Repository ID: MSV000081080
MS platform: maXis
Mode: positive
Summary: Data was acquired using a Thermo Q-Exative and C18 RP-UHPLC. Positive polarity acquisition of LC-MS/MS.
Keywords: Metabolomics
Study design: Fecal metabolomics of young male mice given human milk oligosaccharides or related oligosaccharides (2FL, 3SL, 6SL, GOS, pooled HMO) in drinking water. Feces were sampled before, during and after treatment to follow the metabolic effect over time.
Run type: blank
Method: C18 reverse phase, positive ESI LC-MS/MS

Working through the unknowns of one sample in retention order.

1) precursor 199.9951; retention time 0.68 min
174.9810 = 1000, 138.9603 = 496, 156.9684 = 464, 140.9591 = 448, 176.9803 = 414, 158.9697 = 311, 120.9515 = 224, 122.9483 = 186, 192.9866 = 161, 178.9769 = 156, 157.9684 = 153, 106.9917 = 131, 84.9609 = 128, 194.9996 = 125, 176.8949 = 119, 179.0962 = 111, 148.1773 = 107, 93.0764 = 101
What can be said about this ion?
Reads as inorganic or metal-containing ion. A better scan would help confirm this. Confidence 0.75.

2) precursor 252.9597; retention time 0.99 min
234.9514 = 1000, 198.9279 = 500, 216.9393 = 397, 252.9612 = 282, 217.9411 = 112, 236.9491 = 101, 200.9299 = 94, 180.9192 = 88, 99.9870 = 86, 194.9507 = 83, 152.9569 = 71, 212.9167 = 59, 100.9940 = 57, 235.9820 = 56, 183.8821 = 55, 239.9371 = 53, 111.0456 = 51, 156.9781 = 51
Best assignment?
Reads as inorganic or metal-containing ion. A better scan would help confirm this. Confidence 0.78.

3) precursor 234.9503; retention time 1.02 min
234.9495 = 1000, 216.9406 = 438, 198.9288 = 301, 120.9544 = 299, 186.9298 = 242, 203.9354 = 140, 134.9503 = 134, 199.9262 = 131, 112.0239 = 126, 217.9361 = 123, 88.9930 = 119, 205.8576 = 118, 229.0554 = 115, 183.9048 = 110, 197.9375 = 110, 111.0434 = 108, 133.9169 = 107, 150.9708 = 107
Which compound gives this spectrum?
Neutral losses: H2O to 216.9406, 2 H2O to 198.9288.

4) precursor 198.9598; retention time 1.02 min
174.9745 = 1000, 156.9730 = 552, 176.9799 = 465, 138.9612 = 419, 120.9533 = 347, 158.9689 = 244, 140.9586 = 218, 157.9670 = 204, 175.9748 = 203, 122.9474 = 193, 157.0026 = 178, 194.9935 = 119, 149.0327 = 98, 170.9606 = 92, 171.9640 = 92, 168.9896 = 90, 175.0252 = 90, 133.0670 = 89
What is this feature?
Reads as inorganic or metal-containing ion. A better scan would help confirm this. Confidence 0.74.

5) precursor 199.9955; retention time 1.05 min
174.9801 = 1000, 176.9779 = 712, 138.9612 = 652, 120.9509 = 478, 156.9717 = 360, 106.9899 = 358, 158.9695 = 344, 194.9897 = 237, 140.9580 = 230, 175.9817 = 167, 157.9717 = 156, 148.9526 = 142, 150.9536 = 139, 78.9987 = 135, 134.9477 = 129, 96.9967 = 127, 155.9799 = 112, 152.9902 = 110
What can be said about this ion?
Reads as inorganic or metal-containing ion. A better scan would help confirm this. Confidence 0.76.

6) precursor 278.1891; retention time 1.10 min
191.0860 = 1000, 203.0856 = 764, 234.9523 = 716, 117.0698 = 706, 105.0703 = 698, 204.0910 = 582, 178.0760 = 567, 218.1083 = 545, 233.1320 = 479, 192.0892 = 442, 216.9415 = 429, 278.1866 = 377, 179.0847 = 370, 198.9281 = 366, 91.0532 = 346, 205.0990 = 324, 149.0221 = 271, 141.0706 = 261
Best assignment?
Ion formula C20H24N+; adduct and structure open. A better scan would help confirm this. Some main peaks are unassigned, so the spectrum may be mixed.

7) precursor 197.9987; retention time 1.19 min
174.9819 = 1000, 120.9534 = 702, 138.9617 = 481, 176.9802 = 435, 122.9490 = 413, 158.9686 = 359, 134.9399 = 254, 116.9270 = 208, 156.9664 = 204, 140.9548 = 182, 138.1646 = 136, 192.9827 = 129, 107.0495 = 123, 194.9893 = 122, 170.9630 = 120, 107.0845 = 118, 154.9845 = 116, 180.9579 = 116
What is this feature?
Reads as inorganic or metal-containing ion. A better scan would help confirm this. Confidence 0.72.

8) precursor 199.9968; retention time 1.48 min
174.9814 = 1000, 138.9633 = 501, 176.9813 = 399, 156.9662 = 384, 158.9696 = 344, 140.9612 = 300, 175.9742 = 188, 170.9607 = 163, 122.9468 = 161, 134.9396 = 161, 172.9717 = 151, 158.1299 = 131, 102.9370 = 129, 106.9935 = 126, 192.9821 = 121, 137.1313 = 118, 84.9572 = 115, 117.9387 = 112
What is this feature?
Reads as inorganic or metal-containing ion. A better scan would help confirm this. Confidence 0.78.

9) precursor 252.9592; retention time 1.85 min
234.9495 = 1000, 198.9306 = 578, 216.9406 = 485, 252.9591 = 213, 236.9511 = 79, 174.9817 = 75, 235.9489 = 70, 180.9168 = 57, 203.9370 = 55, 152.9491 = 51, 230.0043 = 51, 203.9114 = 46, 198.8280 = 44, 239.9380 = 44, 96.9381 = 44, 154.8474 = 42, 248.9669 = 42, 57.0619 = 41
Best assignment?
Reads as inorganic or metal-containing ion. Confidence 0.80.

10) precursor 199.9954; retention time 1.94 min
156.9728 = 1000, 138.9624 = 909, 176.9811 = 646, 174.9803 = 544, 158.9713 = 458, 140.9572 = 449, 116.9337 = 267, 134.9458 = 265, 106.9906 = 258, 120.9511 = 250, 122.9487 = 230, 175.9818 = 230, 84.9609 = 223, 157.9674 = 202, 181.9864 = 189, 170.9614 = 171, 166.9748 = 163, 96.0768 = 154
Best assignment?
Reads as inorganic or metal-containing ion. A better scan would help confirm this. Confidence 0.78.

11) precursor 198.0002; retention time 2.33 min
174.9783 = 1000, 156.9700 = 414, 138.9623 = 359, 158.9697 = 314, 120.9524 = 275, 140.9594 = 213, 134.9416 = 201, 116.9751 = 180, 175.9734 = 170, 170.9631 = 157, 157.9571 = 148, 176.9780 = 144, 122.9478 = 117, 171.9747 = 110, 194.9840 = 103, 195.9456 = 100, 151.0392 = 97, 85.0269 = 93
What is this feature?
Reads as inorganic or metal-containing ion. A better scan would help confirm this. Confidence 0.78.

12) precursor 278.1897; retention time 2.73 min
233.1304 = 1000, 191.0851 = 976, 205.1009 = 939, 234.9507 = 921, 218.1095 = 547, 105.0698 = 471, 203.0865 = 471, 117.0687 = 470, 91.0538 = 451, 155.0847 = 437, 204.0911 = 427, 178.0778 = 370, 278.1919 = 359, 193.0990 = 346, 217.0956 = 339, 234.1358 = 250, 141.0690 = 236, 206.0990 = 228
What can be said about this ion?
Ion formula C20H24N+; adduct and structure open. A better scan would help confirm this. Some main peaks are unassigned, so the spectrum may be mixed.

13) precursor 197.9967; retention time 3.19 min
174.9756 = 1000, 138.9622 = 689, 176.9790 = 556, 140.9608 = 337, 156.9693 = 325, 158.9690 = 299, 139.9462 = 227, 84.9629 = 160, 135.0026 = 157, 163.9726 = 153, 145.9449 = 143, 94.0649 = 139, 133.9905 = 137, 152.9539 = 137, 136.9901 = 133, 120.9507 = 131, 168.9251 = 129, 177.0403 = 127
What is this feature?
No annotation.

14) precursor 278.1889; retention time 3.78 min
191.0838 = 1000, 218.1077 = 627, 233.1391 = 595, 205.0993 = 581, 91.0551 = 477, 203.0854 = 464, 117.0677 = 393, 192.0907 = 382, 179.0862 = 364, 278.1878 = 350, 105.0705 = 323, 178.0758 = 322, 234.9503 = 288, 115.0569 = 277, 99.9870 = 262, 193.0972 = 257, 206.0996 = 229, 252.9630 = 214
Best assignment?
Ion formula C20H24N+; adduct and structure open. Some main peaks are unassigned, so the spectrum may be mixed.

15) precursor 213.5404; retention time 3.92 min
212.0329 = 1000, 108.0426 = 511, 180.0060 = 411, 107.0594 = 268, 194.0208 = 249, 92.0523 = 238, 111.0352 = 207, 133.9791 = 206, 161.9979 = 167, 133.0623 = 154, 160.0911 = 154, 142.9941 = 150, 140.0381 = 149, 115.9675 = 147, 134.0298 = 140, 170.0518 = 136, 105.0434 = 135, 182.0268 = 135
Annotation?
Unknown.

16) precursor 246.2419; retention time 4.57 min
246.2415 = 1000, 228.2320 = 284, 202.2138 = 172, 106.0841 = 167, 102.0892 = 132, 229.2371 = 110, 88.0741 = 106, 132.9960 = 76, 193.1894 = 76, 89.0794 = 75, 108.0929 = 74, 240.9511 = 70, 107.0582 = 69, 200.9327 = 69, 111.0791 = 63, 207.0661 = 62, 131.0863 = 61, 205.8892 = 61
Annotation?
Ion formula probably C14H32NO2+.

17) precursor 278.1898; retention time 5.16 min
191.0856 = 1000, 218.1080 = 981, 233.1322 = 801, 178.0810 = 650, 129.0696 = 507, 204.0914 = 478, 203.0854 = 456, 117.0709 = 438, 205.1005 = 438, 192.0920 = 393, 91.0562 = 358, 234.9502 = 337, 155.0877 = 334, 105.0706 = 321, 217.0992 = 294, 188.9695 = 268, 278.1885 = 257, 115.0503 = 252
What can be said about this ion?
Ion formula C20H24N+; adduct and structure open. Some main peaks are unassigned, so the spectrum may be mixed.

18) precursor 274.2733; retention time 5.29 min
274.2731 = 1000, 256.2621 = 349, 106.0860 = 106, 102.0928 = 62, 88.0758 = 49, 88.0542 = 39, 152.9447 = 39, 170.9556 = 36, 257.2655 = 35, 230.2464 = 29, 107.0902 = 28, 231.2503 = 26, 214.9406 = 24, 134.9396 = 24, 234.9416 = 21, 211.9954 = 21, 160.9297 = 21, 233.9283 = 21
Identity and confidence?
C16H36NO2+; most likely C16H35NO2 as [M+H]+. No structure assigned. Confidence 0.78.
Peak formulas, by exact mass: 274.2731 = C16H36NO2+ precursor | 256.2621 = C16H34NO+ loss of H2O | 230.2464 = C14H32NO+ loss of C2H4O | 106.0860 = C4H12NO2+ | 88.0758 = C4H10NO+
Chance of each structure: Lauryldiethanolamine, CCCCCCCCCCCCN(CCO)CCO as [M+H]+, p=23% | Palmitic acid, CCCCCCCCCCCCCCCC(=O)O as [M+NH4]+, p=12% | not listed, p=65%

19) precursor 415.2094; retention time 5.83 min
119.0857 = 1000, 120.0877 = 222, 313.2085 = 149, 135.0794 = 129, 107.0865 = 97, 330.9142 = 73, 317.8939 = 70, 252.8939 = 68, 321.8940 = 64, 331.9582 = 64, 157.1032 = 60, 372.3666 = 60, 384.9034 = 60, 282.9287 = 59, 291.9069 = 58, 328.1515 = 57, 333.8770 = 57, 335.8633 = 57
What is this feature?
Tentatively CC(=O)OCC(=CC(=O)O)CCC1C(C=O)=CC(O)C2C(C)(C)CCCC12C or a related isomer (C22H32O6, [M+Na]+). A better scan would help confirm this. Confidence 0.54.
Peak formulas, by exact mass: 135.0794 = C9H11O+ | 119.0857 = C9H11+ | 107.0865 = C8H11+
Chance of each structure for C22H32O6 [M+Na]+: CC(=O)OCC(=CC(=O)O)CCC1C(C=O)=CC(O)C2C(C)(C)CCCC12C, p=34% | not listed, p=66%

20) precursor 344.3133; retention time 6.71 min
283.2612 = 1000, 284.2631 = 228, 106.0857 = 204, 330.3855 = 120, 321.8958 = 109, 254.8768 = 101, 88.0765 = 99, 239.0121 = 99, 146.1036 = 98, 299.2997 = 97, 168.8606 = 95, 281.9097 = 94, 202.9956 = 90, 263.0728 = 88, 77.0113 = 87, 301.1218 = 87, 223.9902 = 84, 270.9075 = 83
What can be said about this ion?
Ion formula C20H42NO3+; adduct and structure open. A better scan would help confirm this. Confidence 0.92.
Peak formulas, by exact mass: 283.2612 = C18H35O2+ loss of C2H7NO | 106.0857 = C4H12NO2+ | 88.0765 = C4H10NO+
Chance of each structure for C20H41NO3 [M+H]+: N,N-bis(2-hydroxyethyl)hexadecanamide, CCCCCCCCCCCCCCCC(=O)N(CCO)CCO, p=13% | not listed, p=87%

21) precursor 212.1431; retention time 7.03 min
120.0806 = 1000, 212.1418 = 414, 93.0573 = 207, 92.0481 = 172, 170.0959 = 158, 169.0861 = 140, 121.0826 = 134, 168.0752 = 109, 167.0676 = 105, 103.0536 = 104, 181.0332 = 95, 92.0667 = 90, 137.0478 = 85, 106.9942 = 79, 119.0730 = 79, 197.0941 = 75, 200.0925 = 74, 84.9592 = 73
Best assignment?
C15H18N+; most likely C15H17N as [M+H]+. No structure assigned. Confidence 0.82.
Peak formulas, by exact mass: 212.1418 = C15H18N+ precursor | 170.0959 = C12H12N+ loss of C3H6 | 120.0806 = C8H10N+ loss of C7H8 | 103.0536 = C8H7+
Chance of each structure for C15H17N [M+H]+: N-phenyl-4-propan-2-ylaniline, CC(C)c1ccc(Nc2ccccc2)cc1, p=37% | not listed, p=63%

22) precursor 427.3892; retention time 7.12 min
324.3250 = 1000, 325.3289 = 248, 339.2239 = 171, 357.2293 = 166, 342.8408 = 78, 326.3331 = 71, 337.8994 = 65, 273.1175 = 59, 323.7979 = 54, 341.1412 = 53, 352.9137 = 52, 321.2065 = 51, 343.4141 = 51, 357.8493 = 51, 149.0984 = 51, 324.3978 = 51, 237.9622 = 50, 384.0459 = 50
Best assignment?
Ion formula probably C25H51N2O3+. Confidence 0.54.
Peak formulas, by exact mass: 324.3250 = C21H42NO+
Chance of each structure for C25H50N2O3 [M+H]+: carboxymethyl-dimethyl-[3-(octadecanoylamino)propyl]azanium, CCCCCCCCCCCCCCCCCC(=O)NCCC[N+](C)(C)CC(=O)[O-], p=39% | not listed, p=61%

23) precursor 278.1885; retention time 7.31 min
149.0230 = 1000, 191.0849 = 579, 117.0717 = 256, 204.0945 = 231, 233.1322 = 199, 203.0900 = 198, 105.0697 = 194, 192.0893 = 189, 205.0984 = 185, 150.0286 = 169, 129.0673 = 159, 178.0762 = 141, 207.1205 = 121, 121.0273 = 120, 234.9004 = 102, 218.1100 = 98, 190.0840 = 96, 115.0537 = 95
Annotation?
Ion formula C20H24N+; adduct and structure open. A better scan would help confirm this. Some main peaks are unassigned, so the spectrum may be mixed.

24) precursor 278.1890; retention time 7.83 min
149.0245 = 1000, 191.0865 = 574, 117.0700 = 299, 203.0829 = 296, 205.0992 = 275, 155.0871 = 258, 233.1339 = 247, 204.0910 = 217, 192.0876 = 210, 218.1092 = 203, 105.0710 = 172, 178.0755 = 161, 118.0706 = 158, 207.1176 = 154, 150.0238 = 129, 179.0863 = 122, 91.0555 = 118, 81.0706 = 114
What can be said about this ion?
Ion formula C20H24N+; adduct and structure open.

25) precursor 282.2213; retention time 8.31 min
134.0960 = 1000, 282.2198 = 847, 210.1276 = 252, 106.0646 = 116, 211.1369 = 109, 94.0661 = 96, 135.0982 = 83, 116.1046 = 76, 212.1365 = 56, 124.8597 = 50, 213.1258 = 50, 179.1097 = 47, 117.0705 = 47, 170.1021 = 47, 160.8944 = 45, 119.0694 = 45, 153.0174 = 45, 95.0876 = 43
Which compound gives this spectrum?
Likely DBDPA, CC(C)(C)c1ccc(Nc2ccc(C(C)(C)C)cc2)cc1 or a close isomer (C20H27N, [M+H]+). Confidence 0.76.
Peak formulas, by exact mass: 282.2198 = C20H28N+ precursor | 210.1276 = C15H16N+ loss of C5H12 | 134.0960 = C9H12N+ | 117.0705 = C9H9+ | 106.0646 = C7H8N+ | 94.0661 = C6H8N+
Chance of each structure for C20H27N [M+H]+: DBDPA, CC(C)(C)c1ccc(Nc2ccc(C(C)(C)C)cc2)cc1, p=47% | N-phenyl-4-(2,4,4-trimethylpentan-2-yl)aniline, CC(C)(C)CC(C)(C)c1ccc(Nc2ccccc2)cc1, p=17% | not listed, p=36%
